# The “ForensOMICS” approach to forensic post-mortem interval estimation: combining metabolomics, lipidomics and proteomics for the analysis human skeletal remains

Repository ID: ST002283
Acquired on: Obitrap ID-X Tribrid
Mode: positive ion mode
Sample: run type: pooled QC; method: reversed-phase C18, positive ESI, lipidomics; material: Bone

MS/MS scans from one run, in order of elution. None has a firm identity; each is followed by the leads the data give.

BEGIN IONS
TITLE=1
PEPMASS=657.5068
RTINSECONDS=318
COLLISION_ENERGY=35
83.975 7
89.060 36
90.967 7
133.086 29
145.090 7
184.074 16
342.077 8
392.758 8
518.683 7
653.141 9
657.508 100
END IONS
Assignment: Fragments with one fitting formula: 89.060 C4H9O2+. The spectrum may be mixed.

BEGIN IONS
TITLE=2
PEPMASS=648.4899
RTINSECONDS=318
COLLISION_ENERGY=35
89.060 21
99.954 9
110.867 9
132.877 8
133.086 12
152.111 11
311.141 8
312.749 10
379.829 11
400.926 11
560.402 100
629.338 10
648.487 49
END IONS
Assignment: Fragments with one fitting formula: 89.060 C4H9O2+.

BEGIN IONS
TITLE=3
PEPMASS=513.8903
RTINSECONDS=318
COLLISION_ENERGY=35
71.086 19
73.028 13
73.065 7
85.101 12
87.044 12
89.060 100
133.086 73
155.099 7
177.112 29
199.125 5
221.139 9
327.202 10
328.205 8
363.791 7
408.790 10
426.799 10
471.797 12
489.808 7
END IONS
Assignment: Fragments with one fitting formula: 89.060 C4H9O2+, 87.044 C4H7O2+, 85.101 C6H13+, 73.065 C4H9O+, 73.028 C3H5O2+, 71.086 C5H11+. The spectrum may be mixed.

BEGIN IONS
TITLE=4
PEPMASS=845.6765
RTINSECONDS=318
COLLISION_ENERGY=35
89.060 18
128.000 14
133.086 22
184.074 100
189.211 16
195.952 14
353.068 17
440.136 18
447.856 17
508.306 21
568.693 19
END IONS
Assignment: C47H94N2O8P+; most likely C47H90NO8P as [M+NH4]+. No structure assigned. Class: Glycerophospholipids. Confidence 0.81.
Peaks: 508.306 C24H47NO8P+; 195.952 C2HN2O7P+•; 184.074 C5H15NO4P+

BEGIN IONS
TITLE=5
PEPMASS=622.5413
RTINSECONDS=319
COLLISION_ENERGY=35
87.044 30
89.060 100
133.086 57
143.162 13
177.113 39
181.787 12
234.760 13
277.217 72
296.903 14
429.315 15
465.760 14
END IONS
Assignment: Tentative composition C38H72NO5+. Confidence 0.50. The spectrum may be mixed.
Peaks: 277.217 C18H29O2+; 87.044 C4H7O2+

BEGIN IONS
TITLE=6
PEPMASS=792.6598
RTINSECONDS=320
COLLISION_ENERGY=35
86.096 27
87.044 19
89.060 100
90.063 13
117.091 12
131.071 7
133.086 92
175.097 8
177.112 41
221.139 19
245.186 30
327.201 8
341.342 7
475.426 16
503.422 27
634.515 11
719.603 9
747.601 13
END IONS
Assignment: Fragments with one fitting formula: 131.071 C6H11O3+, 117.091 C6H13O2+, 89.060 C4H9O2+, 87.044 C4H7O2+, 86.096 C5H12N+. The spectrum may be mixed.

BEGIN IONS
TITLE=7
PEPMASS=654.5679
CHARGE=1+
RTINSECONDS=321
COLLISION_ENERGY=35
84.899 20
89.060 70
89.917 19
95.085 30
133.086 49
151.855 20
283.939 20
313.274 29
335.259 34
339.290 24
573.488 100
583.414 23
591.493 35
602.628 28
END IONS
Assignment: Tentative composition C39H76NO6+. Confidence 0.56.
Peaks: 573.488 C37H65O4+; 339.290 C21H39O3+; 335.259 C21H35O3+; 313.274 C19H37O3+; 95.085 C7H11+

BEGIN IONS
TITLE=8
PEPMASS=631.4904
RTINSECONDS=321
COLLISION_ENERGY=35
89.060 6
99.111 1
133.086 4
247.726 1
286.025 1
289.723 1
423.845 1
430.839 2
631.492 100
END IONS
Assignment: Tentative composition C37H68NaO6+.

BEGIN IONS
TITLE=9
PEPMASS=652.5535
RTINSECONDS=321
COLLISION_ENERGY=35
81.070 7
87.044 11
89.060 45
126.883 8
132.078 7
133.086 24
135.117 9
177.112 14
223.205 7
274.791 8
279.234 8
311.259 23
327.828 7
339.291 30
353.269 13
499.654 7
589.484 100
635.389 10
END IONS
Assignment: Tentative composition C39H74NO6+.
Peaks: 589.484 C37H65O5+; 353.269 C21H37O4+; 339.291 C21H39O3+; 311.259 C19H35O3+; 135.117 C10H15+; 87.044 C4H7O2+; 81.070 C6H9+

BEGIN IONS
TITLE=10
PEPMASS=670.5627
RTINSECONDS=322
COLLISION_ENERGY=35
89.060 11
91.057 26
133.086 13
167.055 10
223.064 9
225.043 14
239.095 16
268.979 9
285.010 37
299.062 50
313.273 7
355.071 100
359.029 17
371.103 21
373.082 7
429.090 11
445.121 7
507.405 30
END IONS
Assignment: Reads as siloxane background ion. Confidence 0.95. The spectrum may be mixed.

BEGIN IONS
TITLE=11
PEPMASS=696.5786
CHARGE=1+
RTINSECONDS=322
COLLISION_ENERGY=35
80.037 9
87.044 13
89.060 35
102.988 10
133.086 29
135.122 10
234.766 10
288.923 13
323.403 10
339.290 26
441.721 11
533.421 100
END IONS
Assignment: Tentative composition C41H78NO7+. This scan alone may not settle the call. Some main peaks are unassigned, so the spectrum may be mixed.

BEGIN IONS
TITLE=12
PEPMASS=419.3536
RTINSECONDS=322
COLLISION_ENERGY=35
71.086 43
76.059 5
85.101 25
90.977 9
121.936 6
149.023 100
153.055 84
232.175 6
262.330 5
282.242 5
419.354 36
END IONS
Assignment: Fragments with one fitting formula: 153.055 C8H9O3+, 85.101 C6H13+, 71.086 C5H11+. The spectrum may be mixed.

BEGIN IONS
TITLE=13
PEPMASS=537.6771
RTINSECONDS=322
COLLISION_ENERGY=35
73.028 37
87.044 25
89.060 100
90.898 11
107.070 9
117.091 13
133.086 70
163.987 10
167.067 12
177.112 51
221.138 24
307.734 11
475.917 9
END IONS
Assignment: Fragments with one fitting formula: 117.091 C6H13O2+, 107.070 C4H11O3+, 89.060 C4H9O2+, 87.044 C4H7O2+, 73.028 C3H5O2+. The spectrum may be mixed.

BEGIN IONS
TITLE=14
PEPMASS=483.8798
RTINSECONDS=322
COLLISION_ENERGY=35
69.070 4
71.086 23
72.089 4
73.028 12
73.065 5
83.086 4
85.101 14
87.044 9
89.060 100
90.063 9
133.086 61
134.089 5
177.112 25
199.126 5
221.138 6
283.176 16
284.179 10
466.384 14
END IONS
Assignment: Fragments with one fitting formula: 89.060 C4H9O2+, 87.044 C4H7O2+, 85.101 C6H13+, 73.028 C3H5O2+, 71.086 C5H11+. The spectrum may be mixed.

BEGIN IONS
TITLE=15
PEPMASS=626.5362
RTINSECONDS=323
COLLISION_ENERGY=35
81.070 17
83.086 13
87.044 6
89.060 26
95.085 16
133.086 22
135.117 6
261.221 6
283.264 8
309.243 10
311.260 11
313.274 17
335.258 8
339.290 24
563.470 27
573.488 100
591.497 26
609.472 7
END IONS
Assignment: C37H72NO6+; most likely C37H68O6 as [M+NH4]+. No structure assigned. Confidence 0.95.
Peaks: 591.497 C37H67O5+; 573.488 C37H65O4+; 563.470 C35H63O5+; 339.290 C21H39O3+; 335.258 C21H35O3+; 313.274 C19H37O3+; 311.260 C19H35O3+; 309.243 C19H33O3+; 283.264 C18H35O2+; 261.221 C18H29O+; 135.117 C10H15+; 95.085 C7H11+; 87.044 C4H7O2+; 83.086 C6H11+; 81.070 C6H9+

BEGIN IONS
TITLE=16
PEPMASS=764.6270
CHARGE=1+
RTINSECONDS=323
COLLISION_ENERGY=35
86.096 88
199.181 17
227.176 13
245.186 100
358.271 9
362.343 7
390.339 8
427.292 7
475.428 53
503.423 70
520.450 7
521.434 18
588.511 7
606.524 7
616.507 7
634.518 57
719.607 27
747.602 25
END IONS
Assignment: Tentative composition C43H82N5O6+. Confidence 0.52.
Peaks: 747.602 C43H79N4O6+; 719.607 C42H79N4O5+; 606.524 C41H68NO2+; 588.511 C36H66N3O3+; 521.434 C31H57N2O4+; 503.423 C31H55N2O3+; 475.428 C30H55N2O2+; 427.292 C21H39N4O5+; 390.339 C25H44NO2+; 362.343 C24H44NO+; 358.271 C18H36N3O4+; 245.186 C12H25N2O3+; 227.176 C12H23N2O2+; 199.181 C11H23N2O+; 86.096 C5H12N+

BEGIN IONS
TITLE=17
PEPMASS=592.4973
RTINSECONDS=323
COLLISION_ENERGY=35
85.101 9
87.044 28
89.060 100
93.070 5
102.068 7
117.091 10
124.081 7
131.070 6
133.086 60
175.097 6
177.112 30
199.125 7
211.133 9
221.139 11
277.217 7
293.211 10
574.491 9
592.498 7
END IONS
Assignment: Tentative composition C36H66NO5+. This scan alone may not settle the call. Confidence 0.80. The spectrum may be mixed.
Peaks: 592.498 C36H66NO5+ (precursor); 293.211 C18H29O3+; 277.217 C18H29O2+; 211.133 C12H19O3+; 175.097 C8H15O4+; 131.070 C6H11O3+; 117.091 C6H13O2+; 93.070 C7H9+; 87.044 C4H7O2+; 85.101 C6H13+

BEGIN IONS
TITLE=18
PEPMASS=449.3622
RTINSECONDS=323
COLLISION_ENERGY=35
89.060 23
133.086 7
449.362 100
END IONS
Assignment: C26H50NaO4+; most likely C26H50O4 as [M+Na]+. No structure assigned. This ion alone may not settle the call. Confidence 0.71.

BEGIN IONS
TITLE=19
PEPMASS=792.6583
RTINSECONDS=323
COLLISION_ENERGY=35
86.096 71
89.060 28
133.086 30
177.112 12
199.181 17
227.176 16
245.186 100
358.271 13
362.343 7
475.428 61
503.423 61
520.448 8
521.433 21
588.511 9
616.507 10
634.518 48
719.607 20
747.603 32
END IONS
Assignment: Fragments with one fitting formula: 89.060 C4H9O2+, 86.096 C5H12N+. The spectrum may be mixed.

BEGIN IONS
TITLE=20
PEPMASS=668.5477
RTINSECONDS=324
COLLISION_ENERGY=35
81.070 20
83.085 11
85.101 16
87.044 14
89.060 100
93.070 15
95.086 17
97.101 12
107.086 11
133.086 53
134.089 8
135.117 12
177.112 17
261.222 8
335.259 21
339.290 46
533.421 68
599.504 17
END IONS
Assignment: Tentative composition C39H74NO7+. The spectrum may be mixed.
Peaks: 339.290 C21H39O3+; 335.259 C21H35O3+; 261.222 C18H29O+; 135.117 C10H15+; 107.086 C8H11+; 97.101 C7H13+; 95.086 C7H11+; 93.070 C7H9+; 87.044 C4H7O2+; 85.101 C6H13+; 83.085 C6H11+; 81.070 C6H9+

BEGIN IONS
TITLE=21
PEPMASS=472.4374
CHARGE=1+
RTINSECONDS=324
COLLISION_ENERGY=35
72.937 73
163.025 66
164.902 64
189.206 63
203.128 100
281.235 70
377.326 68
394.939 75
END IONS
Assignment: Tentative composition C28H58NO4+. Some main peaks are unassigned, so the spectrum may be mixed.

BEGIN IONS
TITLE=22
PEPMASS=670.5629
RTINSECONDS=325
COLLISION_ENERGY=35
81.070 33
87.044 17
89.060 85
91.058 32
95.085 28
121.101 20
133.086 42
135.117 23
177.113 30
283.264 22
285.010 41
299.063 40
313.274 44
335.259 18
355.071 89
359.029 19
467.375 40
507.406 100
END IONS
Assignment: Tentative composition C39H76NO7+. This scan alone may not settle the call.

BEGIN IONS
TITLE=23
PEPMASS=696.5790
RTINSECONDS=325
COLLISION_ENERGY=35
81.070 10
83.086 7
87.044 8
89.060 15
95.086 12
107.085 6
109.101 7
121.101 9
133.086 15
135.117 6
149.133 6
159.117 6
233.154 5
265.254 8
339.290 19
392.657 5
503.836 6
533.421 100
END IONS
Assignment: Tentative composition C41H78NO7+. This scan alone may not settle the call. Some main peaks are unassigned, so the spectrum may be mixed.

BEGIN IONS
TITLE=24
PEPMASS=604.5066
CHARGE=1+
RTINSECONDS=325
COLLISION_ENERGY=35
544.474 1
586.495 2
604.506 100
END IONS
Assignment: Tentative composition C36H66N3O4+. This ion alone may not settle the call. Confidence 0.57.
Peaks: 604.506 C36H66N3O4+ (precursor); 586.495 C36H64N3O3+; 544.474 C35H62NO3+

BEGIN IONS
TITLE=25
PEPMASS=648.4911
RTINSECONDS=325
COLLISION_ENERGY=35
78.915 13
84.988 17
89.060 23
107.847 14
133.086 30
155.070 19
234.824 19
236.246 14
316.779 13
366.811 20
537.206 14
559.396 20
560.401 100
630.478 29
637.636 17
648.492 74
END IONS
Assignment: Neutral losses: H2O to 630.478. Fragments with one fitting formula: 155.070 C8H11O3+, 89.060 C4H9O2+.
